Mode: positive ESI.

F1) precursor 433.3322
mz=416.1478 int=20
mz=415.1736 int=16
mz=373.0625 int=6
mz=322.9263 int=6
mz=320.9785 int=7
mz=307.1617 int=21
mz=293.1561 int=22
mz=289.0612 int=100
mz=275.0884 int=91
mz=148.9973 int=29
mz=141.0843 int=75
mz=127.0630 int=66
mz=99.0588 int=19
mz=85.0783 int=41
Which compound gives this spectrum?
Ion formula probably C27H45O4+. This scan alone may not settle the call. Much of the strong signal is not assigned to this ion. tR 15.5 min.

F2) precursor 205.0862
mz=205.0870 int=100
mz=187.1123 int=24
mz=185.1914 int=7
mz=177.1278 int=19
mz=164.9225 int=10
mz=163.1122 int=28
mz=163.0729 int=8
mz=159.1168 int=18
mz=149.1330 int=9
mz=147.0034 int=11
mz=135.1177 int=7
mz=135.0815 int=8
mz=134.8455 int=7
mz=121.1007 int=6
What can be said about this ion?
Ion formula probably C12H13O3+. This scan alone may not settle the call. tR 15.8 min.

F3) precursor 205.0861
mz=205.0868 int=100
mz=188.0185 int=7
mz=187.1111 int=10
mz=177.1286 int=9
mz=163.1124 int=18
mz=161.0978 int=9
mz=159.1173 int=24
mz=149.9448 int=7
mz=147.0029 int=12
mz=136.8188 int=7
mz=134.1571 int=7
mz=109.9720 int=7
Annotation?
Ion formula probably C12H13O3+. This scan alone may not settle the call. tR 15.2 min.

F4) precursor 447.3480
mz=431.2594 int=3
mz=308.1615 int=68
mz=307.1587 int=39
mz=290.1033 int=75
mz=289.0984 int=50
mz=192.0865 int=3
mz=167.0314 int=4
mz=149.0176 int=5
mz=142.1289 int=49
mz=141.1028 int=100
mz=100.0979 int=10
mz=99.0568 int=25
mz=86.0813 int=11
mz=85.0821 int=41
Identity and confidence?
Ion formula probably C28H47O4+. This scan alone may not settle the call. Much of the strong signal is not assigned to this ion. tR 14.9 min.

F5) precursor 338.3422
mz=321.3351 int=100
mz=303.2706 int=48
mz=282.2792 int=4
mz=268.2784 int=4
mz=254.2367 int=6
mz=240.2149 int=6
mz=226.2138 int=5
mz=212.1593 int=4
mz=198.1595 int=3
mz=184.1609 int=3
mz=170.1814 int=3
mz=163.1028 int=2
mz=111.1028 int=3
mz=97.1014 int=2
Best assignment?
The ion is C22H44NO+. This scan alone may not settle the call. Much of the strong signal is not assigned to this ion. tR 14.8 min.

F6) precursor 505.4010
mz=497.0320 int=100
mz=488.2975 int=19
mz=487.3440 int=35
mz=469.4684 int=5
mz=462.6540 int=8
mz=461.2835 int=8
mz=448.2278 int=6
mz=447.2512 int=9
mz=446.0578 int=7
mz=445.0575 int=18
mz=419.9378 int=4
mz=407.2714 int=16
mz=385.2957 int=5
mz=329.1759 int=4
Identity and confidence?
Ion formula probably C30H53N2O4+. This scan alone may not settle the call. Much of the strong signal is not assigned to this ion. tR 14.7 min.

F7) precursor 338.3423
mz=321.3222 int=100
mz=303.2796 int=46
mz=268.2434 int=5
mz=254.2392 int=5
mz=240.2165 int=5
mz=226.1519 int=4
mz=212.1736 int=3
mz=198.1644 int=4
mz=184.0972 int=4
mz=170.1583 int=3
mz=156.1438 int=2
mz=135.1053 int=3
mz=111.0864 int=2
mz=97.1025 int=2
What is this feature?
The ion is C22H44NO+. This scan alone may not settle the call. Much of the strong signal is not assigned to this ion. tR 15.1 min.

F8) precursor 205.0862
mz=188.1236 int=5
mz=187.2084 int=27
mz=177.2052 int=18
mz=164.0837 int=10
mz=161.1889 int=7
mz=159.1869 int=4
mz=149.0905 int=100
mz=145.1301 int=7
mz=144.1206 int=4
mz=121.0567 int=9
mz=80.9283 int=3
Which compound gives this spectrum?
The ion is C12H13O3+. This scan alone may not settle the call. Much of the strong signal is not assigned to this ion. tR 15.7 min.

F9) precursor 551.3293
mz=495.2674 int=16 [C30H40O4P+ (loss of C4H8)]
mz=439.2047 int=100 [C26H32O4P+ (loss of C8H16)]
mz=383.1422 int=30 [C22H24O4P+ (loss of C12H24)]
mz=327.0787 int=4
What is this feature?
[M+H]+ of C34H47O4P; best candidate, uncertain: bis(2,4-ditert-butylphenyl) phenyl phosphate, CC(C)(C)c1ccc(OP(=O)(Oc2ccccc2)Oc2ccc(C(C)(C)C)cc2C(C)(C)C)c(C(C)(C)C)c1. Class: Organic phosphoric acids and derivatives. tR 15.2 min.
Structure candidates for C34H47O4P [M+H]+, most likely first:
- bis(2,4-ditert-butylphenyl) phenyl phosphate, CC(C)(C)c1ccc(OP(=O)(Oc2ccccc2)Oc2ccc(C(C)(C)C)cc2C(C)(C)C)c(C(C)(C)C)c1: 55%
- none of these: 45%

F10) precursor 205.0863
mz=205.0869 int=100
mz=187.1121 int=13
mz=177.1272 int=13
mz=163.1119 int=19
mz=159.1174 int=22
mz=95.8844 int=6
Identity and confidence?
Ion formula probably C12H13O3+. This scan alone may not settle the call. tR 14.6 min.

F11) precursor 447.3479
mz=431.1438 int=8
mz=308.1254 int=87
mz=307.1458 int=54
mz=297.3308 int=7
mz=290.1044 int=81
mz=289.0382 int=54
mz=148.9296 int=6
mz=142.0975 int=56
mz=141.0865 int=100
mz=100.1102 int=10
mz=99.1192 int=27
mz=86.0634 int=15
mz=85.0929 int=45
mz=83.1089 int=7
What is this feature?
Ion formula probably C28H47O4+. This scan alone may not settle the call. Much of the strong signal is not assigned to this ion. tR 14.7 min.

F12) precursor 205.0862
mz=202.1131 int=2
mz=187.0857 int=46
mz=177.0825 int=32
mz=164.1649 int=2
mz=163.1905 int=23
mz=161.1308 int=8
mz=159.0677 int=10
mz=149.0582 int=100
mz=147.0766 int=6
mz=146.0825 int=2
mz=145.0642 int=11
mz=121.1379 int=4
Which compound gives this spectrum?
Ion formula probably C12H13O3+. This scan alone may not settle the call. Much of the strong signal is not assigned to this ion. tR 15.8 min.

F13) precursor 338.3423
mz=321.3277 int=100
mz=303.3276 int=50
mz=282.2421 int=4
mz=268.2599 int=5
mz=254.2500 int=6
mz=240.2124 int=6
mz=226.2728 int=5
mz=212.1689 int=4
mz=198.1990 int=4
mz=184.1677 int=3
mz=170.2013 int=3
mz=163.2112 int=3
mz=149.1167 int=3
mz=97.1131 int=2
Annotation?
The ion is C22H44NO+. This scan alone may not settle the call. Much of the strong signal is not assigned to this ion. tR 14.6 min.

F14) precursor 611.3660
mz=555.3032 int=20 [C36H44O3P+ (loss of C4H8)]
mz=499.2408 int=100 [C32H36O3P+ (loss of C8H16)]
mz=443.1783 int=14 [C28H28O3P+ (loss of C12H24)]
What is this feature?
Ion formula probably C40H52O3P+. Class: Benzene and substituted derivatives. tR 15.8 min.
Structure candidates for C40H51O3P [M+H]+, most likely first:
- CC(C)(C)c1ccc(OP(Oc2ccc(-c3ccccc3)cc2)Oc2ccc(C(C)(C)C)cc2C(C)(C)C)c(C(C)(C)C)c1 (in silico): 10%
- none of these: 90%

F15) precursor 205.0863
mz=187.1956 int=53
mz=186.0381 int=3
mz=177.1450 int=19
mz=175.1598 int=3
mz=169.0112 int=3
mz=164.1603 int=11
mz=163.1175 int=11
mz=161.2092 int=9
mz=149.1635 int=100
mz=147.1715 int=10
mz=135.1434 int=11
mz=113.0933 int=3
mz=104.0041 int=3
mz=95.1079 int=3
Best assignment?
Ion formula probably C12H13O3+. This scan alone may not settle the call. Much of the strong signal is not assigned to this ion. tR 14.8 min.

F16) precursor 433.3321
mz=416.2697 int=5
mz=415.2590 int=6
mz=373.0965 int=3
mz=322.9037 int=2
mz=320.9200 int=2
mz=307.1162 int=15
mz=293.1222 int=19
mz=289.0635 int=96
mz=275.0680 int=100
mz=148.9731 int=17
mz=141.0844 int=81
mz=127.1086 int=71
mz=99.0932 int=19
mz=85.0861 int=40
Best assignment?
The ion is C27H45O4+. This scan alone may not settle the call. Much of the strong signal is not assigned to this ion. tR 14.7 min.

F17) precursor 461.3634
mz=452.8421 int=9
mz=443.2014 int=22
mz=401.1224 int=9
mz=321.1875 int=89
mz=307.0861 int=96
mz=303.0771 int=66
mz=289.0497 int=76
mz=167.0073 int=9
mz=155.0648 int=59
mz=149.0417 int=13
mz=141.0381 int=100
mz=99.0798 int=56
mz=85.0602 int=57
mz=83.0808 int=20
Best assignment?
The ion is C29H49O4+. This scan alone may not settle the call. Much of the strong signal is not assigned to this ion. tR 15.6 min.

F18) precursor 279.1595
mz=279.1564 int=7
mz=149.0237 int=100 [C8H5O3+ (loss of C8H18O)]
Annotation?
Ion C16H23O4+, likely [M+H]+ of C16H22O4; structure open. Class: Benzene and substituted derivatives. tR 15.1 min.
Structure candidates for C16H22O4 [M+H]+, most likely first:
- Diisobutyl phthalate, CC(C)COC(=O)c1ccccc1C(=O)OCC(C)C: 30%
- Dibutyl phthalate, CCCCOC(=O)c1ccccc1C(=O)OCCCC: 7%
- Octyl hydrogen phthalate, CCCCCCCCOC(=O)c1ccccc1C(=O)O: 7%
- none of these: 56%

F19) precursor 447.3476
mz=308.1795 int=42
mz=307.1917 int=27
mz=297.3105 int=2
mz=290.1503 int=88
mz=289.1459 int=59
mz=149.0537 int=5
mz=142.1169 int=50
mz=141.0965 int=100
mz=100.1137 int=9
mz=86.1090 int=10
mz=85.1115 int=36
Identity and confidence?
Ion formula probably C28H47O4+. Much of the strong signal is not assigned to this ion. tR 15.1 min.

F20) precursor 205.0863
mz=177.2171 int=17
mz=164.1125 int=7
mz=163.1362 int=18
mz=161.1675 int=9
mz=149.0599 int=100 [C9H9O2+ (loss of C3H4O)]
mz=146.9680 int=6
mz=143.0922 int=4
mz=132.9057 int=5
mz=121.0469 int=5
mz=119.1444 int=2
mz=116.1155 int=5
mz=109.0760 int=5
mz=106.9854 int=2
mz=63.0669 int=2
Which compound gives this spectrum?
Ion formula probably C12H13O3+. tR 15.4 min.

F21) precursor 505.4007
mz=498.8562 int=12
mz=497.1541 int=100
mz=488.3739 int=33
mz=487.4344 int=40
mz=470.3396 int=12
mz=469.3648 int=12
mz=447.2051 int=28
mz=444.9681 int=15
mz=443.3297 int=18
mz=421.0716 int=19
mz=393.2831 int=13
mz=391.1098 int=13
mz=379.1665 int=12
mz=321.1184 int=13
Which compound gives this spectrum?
Ion formula probably C30H53N2O4+. This scan alone may not settle the call. Much of the strong signal is not assigned to this ion. tR 15.5 min.

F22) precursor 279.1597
mz=279.1583 int=8 [C16H23O4+ precursor]
mz=149.0236 int=100 [C8H5O3+ (loss of C8H18O)]
Which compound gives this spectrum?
Ion C16H23O4+, likely [M+H]+ of C16H22O4; structure open. Class: Benzene and substituted derivatives. tR 14.9 min.
Structure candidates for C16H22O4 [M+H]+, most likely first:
- Dibutyl phthalate, CCCCOC(=O)c1ccccc1C(=O)OCCCC: 30%
- Diisobutyl phthalate, CC(C)COC(=O)c1ccccc1C(=O)OCC(C)C: 6%
- Octyl hydrogen phthalate, CCCCCCCCOC(=O)c1ccccc1C(=O)O: 5%
- none of these: 59%

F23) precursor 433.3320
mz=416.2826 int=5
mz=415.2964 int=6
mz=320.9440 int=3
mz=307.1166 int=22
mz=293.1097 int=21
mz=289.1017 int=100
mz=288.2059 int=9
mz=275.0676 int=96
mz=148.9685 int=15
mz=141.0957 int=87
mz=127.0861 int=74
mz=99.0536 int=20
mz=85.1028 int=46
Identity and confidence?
Ion formula probably C27H45O4+. This scan alone may not settle the call. Much of the strong signal is not assigned to this ion. tR 14.5 min.

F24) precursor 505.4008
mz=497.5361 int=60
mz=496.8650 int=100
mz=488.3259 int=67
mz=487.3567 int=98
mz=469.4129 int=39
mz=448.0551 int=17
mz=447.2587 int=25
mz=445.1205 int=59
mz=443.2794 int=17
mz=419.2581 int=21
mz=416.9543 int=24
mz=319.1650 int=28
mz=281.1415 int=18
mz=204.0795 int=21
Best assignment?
Ion formula probably C30H53N2O4+. This scan alone may not settle the call. Much of the strong signal is not assigned to this ion. tR 15.1 min.

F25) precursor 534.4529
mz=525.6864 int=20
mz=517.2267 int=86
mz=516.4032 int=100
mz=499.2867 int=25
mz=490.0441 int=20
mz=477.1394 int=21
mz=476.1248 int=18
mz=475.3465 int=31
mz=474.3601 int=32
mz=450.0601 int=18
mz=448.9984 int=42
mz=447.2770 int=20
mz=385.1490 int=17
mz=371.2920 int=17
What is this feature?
Ion formula probably C33H60NO4+. This scan alone may not settle the call. Much of the strong signal is not assigned to this ion. tR 15.4 min.

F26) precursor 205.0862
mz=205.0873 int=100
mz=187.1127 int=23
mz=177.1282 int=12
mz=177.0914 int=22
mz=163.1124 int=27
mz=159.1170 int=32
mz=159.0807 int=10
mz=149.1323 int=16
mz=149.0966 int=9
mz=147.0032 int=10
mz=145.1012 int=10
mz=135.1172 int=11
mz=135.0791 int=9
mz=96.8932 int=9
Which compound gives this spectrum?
Ion formula probably C12H13O3+. This scan alone may not settle the call. tR 15.7 min.

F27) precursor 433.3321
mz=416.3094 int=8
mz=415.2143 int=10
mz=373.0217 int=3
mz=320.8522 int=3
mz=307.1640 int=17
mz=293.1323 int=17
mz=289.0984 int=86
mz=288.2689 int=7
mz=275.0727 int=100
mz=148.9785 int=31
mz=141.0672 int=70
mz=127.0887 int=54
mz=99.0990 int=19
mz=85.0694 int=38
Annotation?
Ion formula probably C27H45O4+. This scan alone may not settle the call. Much of the strong signal is not assigned to this ion. tR 15.0 min.

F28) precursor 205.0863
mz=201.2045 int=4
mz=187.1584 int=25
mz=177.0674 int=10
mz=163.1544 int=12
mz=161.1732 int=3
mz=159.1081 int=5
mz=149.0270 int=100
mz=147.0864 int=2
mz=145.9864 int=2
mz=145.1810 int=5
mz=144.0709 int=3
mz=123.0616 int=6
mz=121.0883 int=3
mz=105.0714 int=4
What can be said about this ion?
The ion is C12H13O3+. This scan alone may not settle the call. Much of the strong signal is not assigned to this ion. tR 15.0 min.

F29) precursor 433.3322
mz=391.7652 int=3
mz=376.4214 int=2
mz=355.9008 int=3
mz=343.6868 int=3
mz=324.2913 int=3
mz=313.2916 int=3
mz=230.0116 int=3
mz=210.9514 int=6
mz=208.9518 int=5
mz=185.8241 int=2
mz=157.0081 int=3
mz=149.0238 int=100 [C8H5O3+]
mz=98.9842 int=30
mz=92.9885 int=2
What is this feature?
Ion formula probably C27H45O4+. tR 15.4 min.
Structure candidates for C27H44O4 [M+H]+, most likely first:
- 2-O-decyl 1-O-nonyl benzene-1,2-dicarboxylate, CCCCCCCCCCOC(=O)c1ccccc1C(=O)OCCCCCCCCC: 16%
- none of these: 84%

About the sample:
Acquired on: LTQ Velos ETD
Study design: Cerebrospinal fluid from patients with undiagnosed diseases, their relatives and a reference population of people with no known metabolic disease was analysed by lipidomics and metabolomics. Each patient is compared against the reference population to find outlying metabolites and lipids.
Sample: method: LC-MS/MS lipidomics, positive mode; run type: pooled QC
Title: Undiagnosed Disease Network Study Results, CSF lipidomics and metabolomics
